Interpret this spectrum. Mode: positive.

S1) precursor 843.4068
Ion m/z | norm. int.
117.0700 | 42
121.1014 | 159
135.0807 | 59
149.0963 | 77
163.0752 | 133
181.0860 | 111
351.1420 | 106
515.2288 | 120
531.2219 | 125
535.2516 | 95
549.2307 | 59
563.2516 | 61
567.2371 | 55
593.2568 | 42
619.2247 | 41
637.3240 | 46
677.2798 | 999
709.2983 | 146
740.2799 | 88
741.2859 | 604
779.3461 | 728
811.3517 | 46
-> No annotation. Eluted at 360 s.

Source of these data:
Species: Penstemon hirsutus
MS platform: Orbitrap Fusion
Sample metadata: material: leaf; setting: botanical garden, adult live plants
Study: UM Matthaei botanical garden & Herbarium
